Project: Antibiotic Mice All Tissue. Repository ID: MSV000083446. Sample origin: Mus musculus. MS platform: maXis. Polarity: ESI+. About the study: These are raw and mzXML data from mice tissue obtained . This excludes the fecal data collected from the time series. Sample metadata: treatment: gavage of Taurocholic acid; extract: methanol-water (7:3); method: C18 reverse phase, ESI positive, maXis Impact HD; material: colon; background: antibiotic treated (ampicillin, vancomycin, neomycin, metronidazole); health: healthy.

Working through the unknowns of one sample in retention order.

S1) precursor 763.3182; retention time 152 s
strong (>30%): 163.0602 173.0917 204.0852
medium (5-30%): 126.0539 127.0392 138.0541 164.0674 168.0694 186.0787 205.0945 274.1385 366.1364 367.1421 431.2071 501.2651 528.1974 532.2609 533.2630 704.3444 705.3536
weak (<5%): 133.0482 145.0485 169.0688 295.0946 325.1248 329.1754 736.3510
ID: By mass alone: 173.0917 C7H13N2O3+, 127.0392 C6H7O3+. No confident formula. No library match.

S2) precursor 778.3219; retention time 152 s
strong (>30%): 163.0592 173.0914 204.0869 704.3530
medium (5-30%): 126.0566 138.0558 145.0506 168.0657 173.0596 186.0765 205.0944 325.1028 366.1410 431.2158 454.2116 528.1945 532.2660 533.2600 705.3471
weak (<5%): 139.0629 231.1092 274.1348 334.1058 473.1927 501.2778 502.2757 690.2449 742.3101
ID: By mass alone: 173.0914 C7H13N2O3+, 168.0657 C8H10NO3+. No confident formula. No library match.

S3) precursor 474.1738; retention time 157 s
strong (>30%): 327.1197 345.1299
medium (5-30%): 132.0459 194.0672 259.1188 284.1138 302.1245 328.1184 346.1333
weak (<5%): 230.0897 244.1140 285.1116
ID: [M+H]+ of C20H23N7O7, probably Folinic acid, Nc1nc(=O)c2c([nH]1)NCC(CNc1ccc(C(=O)NC(CCC(=O)O)C(=O)O)cc1)N2C=O. Class: Carboxylic acids and derivatives. Estimated probability 0.74.
Possible structures for C20H23N7O7 [M+H]+ (probability): 74% Folinic acid, Nc1nc(=O)c2c([nH]1)NCC(CNc1ccc(C(=O)NC(CCC(=O)O)C(=O)O)cc1)N2C=O; 5% CN1C(=O)c2nc(N)nc(=O)n2CC1CNc1ccc(C(=O)NC(CCC(=O)O)C(=O)O)cc1; 3% 10-Formyltetrahydrofolate, Nc1nc2c(c(=O)[nH]1)NC(CN(C=O)c1ccc(C(=O)NC(CCC(=O)O)C(=O)O)cc1)CN2; 18% other
Assigned peaks: m/z 194.0672 C7H8N5O2+ (piece *C1CNc2[nH]c(N)nc(=O)c2N1C=O); m/z 259.1188 C13H15N4O2+; m/z 345.1299 C15H17N6O4+

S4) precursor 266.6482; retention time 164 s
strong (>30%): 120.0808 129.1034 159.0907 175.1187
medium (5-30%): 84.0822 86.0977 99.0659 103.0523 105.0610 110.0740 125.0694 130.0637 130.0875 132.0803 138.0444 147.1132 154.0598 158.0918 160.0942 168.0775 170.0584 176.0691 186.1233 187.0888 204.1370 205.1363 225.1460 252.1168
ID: No confident formula. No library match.

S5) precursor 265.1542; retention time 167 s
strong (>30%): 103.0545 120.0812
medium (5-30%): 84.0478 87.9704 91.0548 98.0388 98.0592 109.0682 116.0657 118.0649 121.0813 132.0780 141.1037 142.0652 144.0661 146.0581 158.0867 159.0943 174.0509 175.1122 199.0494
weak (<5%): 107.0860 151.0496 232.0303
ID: [M+H]+ of C14H20N2O3; a weak lead is Phenylalanylvaline, CC(C)C(NC(=O)C(N)Cc1ccccc1)C(=O)O or something close to it. Class: Carboxylic acids and derivatives. Estimated probability 0.61.
Possible structures for C14H20N2O3 [M+H]+ (probability): 61% Phenylalanylvaline, CC(C)C(NC(=O)C(N)Cc1ccccc1)C(=O)O; 39% other
Assigned peaks: m/z 91.0548 C7H7+; m/z 98.0592 C5H8NO+; m/z 103.0545 C8H7+; m/z 107.0860 C8H11+; m/z 118.0649 C8H8N+; m/z 120.0812 C8H10N+; m/z 142.0652 C10H8N+; m/z 144.0661 C6H10NO3+; m/z 151.0496 C7H7N2O2+; m/z 175.1122 C12H15O+ (loss of C2H6N2O2)

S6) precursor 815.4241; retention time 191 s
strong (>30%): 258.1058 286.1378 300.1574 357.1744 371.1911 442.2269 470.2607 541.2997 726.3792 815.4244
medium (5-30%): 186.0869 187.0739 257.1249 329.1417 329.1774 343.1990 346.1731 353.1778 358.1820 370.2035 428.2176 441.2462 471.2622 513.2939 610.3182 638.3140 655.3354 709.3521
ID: Best ion formula, uncertain: C34H59N10O13+. Estimated probability 0.69.
Assigned peaks: m/z 186.0869 C7H12N3O3+; m/z 187.0739 C10H9N3O+•; m/z 300.1574 C14H18N7O+; m/z 655.3354 C23H47N10O12+; m/z 709.3521 C31H49N8O11+; m/z 726.3792 C31H52N9O11+ (loss of C3H7NO2); m/z 815.4244 C34H59N10O13+ (precursor)

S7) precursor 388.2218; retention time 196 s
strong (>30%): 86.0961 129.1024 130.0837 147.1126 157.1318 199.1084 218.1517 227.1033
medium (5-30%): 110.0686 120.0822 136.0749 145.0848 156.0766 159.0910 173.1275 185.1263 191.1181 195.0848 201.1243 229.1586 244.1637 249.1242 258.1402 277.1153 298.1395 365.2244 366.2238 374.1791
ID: By mass alone: 159.0910 C10H11N2+, 156.0766 C6H10N3O2+, 147.1126 C6H15N2O2+, 129.1024 C6H13N2O+, 86.0961 C5H12N+. Possible markers: 86.0961 (leucine or isoleucine immonium). No confident formula. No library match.

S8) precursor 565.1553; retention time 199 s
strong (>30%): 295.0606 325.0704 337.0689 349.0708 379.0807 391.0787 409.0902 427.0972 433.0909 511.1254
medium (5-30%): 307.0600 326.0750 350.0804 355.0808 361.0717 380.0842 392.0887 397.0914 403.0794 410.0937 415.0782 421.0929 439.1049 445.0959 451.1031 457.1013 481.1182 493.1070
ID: The ion is C26H29O14+.

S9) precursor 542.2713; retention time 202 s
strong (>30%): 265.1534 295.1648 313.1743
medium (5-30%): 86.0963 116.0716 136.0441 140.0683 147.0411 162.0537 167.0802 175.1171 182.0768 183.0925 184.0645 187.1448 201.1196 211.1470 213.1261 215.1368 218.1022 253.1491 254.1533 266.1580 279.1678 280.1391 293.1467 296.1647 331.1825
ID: Likely formula C25H39N3O10 ([M+H]+, ion C25H40N3O10+). This scan alone may not settle the call. Estimated probability 0.88.
Possible structures for C25H39N3O10 [M+H]+ (probability): 15% CC(C)CC(NC(=O)C(NCC(=O)C(O)C(O)C(O)CO)C(C)O)C(=O)NC(Cc1ccccc1)C(=O)O (in silico); 85% other
Assigned peaks: m/z 86.0963 C5H12N+; m/z 182.0768 C4H12N3O5+; m/z 183.0925 C12H11N2+; m/z 187.1448 C9H19N2O2+; m/z 211.1470 C16H19+; m/z 213.1261 C13H15N3+•; m/z 218.1022 C9H16NO5+; m/z 265.1534 C14H21N2O3+; m/z 280.1391 C11H22NO7+; m/z 295.1648 C15H23N2O4+; m/z 296.1647 C19H22NO2+; m/z 313.1743 C15H25N2O5+

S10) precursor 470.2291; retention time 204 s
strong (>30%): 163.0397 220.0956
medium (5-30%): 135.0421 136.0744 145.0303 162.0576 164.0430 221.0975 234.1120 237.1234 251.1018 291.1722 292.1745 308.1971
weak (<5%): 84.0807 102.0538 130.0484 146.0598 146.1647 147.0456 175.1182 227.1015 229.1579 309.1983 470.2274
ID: [M+H]+ of C25H31N3O6; probably Di-caffeoyl-spermidine, O=C(C=Cc1ccc(O)c(O)c1)NCCCCNCCCNC(=O)C=Cc1ccc(O)c(O)c1 or a near isomer. This scan alone may not settle the call. Estimated probability 0.71.
Possible structures for C25H31N3O6 [M+H]+ (probability): 22% Di-caffeoyl-spermidine, O=C(C=Cc1ccc(O)c(O)c1)NCCCCNCCCNC(=O)C=Cc1ccc(O)c(O)c1; 4% NCCCCNCCCN(C(=O)C=Cc1ccc(O)c(O)c1)C(=O)C=Cc1ccc(O)c(O)c1; 3% NCCCCN(CCCNC(=O)C=Cc1ccc(O)c(O)c1)C(=O)C=Cc1ccc(O)c(O)c1; 71% other
Assigned peaks: m/z 146.0598 C9H8NO+; m/z 146.1647 C7H20N3+; m/z 163.0397 C9H7O3+; m/z 227.1015 C10H15N2O4+; m/z 229.1579 C16H21O+; m/z 234.1120 C13H16NO3+; m/z 237.1234 C12H17N2O3+; m/z 251.1018 C12H15N2O4+; m/z 291.1722 C19H21N3+•; m/z 308.1971 C16H26N3O3+; m/z 470.2274 C25H32N3O6+ (precursor)

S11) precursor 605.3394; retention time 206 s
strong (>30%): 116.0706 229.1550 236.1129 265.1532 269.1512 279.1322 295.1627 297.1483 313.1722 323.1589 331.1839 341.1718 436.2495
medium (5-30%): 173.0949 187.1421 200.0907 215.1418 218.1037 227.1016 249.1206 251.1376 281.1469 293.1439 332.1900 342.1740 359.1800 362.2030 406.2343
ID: Likely formula C27H48N4O11 ([M+H]+, ion C27H49N4O11+). Class: Carboxylic acids and derivatives. Estimated probability 0.88.
Assigned peaks: m/z 116.0706 C5H10NO2+; m/z 173.0949 C10H11N3+•; m/z 200.0907 C9H14NO4+; m/z 215.1418 C13H17N3+•; m/z 227.1016 C10H15N2O4+; m/z 229.1550 C11H21N2O3+; m/z 236.1129 C9H18NO6+; m/z 269.1512 C16H19N3O+•; m/z 297.1483 C19H21O3+; m/z 313.1722 C10H25N4O7+; m/z 323.1589 C16H23N2O5+; m/z 341.1718 C16H25N2O6+; m/z 359.1800 C16H27N2O7+; m/z 406.2343 C23H34O6+•

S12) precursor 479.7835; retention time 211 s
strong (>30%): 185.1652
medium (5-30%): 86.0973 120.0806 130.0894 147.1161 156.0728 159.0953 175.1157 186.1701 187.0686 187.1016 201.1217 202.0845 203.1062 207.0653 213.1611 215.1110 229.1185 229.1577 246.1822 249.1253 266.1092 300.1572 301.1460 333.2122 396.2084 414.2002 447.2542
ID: By mass alone: 147.1161 C11H15+, 120.0806 C8H10N+. No confident formula. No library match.

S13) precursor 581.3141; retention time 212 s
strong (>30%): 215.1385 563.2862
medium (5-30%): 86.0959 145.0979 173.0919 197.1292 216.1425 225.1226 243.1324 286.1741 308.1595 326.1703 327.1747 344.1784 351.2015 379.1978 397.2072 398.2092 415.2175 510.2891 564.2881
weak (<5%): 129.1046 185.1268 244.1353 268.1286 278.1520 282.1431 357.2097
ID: By mass alone: 173.0919 C7H13N2O3+, 86.0959 C5H12N+. No confident formula. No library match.

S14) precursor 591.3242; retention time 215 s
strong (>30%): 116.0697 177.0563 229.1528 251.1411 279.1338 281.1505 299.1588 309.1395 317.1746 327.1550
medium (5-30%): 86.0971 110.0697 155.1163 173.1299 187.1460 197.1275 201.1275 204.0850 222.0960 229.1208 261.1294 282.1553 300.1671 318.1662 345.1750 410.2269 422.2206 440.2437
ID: Best ion formula, uncertain: C26H47N4O11+. This scan alone may not settle the call. Estimated probability 0.73.
Assigned peaks: m/z 86.0971 C5H12N+; m/z 116.0697 C5H10NO2+; m/z 177.0563 C13H7N+•; m/z 197.1275 C10H17N2O2+; m/z 201.1275 C14H17O+; m/z 229.1208 C13H15N3O+•; m/z 251.1411 C16H17N3+•; m/z 279.1338 C14H19N2O4+; m/z 281.1505 C14H21N2O4+; m/z 299.1588 C14H23N2O5+; m/z 300.1671 C14H24N2O5+•; m/z 318.1662 C13H24N3O6+; m/z 327.1550 C15H23N2O6+; m/z 410.2269 C20H32N3O6+; m/z 440.2437 C24H32N4O4+•

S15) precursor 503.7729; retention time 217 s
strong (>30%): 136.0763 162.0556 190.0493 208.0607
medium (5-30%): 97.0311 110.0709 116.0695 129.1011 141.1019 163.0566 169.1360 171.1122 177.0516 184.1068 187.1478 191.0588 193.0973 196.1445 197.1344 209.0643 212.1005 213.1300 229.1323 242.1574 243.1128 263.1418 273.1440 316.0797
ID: By mass alone: 136.0763 C8H10NO+, 110.0709 C5H8N3+. Possible markers: 136.0763 (tyrosine immonium). No confident formula. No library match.
